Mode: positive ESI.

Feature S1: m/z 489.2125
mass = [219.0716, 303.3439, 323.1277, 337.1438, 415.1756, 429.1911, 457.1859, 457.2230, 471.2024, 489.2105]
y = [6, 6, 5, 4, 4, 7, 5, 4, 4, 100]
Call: Best ion formula, uncertain: C26H33O9+. Estimated probability 0.84. Elutes at 620 s.
Peaks:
  m/z 323.1277 C20H19O4+ (loss of C6H14O5)
  m/z 337.1438 C21H21O4+ (loss of C5H12O5)
  m/z 415.1756 C23H27O7+ (loss of C3H6O2)
  m/z 429.1911 C24H29O7+ (loss of C2H4O2)
  m/z 457.1859 C25H29O8+ (loss of CH4O)
  m/z 471.2024 C26H31O8+ (loss of H2O)
  m/z 489.2105 C26H33O9+ precursor

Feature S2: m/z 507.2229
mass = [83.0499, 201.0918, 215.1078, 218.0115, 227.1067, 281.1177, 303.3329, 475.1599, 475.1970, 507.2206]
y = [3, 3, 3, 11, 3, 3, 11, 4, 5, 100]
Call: Best ion formula, uncertain: C26H35O10+. Estimated probability 0.59. Elutes at 620 s.
Peaks:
  m/z 83.0499 C5H7O+
  m/z 201.0918 C13H13O2+
  m/z 215.1078 C14H15O2+
  m/z 227.1067 C15H15O2+
  m/z 281.1177 C18H17O3+
  m/z 475.1970 C25H31O9+ (loss of CH4O)
  m/z 507.2206 C26H35O10+ precursor
Possible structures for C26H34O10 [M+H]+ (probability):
  COc1ccc2c(c1)CC(CO)C(COC1OC(CO)C(O)C(O)C1O)C2c1ccc(O)c(OC)c1 (0.13)
  Aviculin, COc1cc(C2c3cc(O)c(OC)cc3CC(CO)C2COC2OC(C)C(O)C(O)C2O)ccc1O (0.07)
  other (0.80)

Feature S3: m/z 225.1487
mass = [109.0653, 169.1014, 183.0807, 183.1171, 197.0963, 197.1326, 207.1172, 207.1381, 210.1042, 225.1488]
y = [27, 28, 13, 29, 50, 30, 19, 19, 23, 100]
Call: C13H21O3+; most likely C13H20O3 as [M+H]+. No structure assigned. Elutes at 619 s.

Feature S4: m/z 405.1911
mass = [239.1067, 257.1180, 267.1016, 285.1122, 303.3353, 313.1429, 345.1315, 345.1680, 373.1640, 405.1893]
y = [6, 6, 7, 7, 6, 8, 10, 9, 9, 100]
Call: C22H29O7+; most likely C22H28O7 as [M+H]+. No structure assigned. Estimated probability 0.85. Elutes at 620 s.
Peaks:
  m/z 239.1067 C16H15O2+ (loss of C6H14O5)
  m/z 257.1180 C16H17O3+ (loss of C6H12O4)
  m/z 285.1122 C17H17O4+ (loss of C5H12O3)
  m/z 313.1429 C19H21O4+ (loss of C3H8O3)
  m/z 373.1640 C21H25O6+ (loss of CH4O)
  m/z 405.1893 C22H29O7+ precursor

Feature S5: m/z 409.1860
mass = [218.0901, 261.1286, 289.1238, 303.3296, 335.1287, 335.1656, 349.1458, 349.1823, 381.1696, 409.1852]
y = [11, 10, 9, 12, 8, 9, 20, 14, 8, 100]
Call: Best ion formula, uncertain: C21H29O8+. This ion alone may not settle the call. Elutes at 620 s.

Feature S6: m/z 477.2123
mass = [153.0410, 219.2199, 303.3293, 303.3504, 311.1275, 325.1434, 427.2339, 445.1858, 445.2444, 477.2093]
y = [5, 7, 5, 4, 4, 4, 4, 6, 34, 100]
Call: Losses from the precursor: CH4O to 445.1858. Elutes at 620 s.

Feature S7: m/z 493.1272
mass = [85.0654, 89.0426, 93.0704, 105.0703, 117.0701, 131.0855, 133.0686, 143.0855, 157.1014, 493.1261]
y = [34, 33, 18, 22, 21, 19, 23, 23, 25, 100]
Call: Candidate ion formulas, none certain: C22H25N2O9S+ (score 0.31, explains 95%). Small ions: 157.1014 C12H13+, 143.0855 C11H11+, 131.0855 C10H11+, 117.0701 C9H9+, 105.0703 C8H9+, 93.0704 C7H9+, 85.0654 C5H9O+. Elutes at 619 s.

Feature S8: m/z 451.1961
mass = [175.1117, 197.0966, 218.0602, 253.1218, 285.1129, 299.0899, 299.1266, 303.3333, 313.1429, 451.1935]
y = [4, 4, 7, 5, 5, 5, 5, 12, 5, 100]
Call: Unassigned. Elutes at 618 s.

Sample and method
Listed for the study as a whole: Synechococcus, environmental samples
Acquired on: Orbitrap QExactive HF
Preparation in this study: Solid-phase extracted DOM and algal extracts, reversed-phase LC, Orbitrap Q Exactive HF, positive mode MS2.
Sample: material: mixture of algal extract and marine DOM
Title: DOM Interlab-LCMS 2021 - lab15
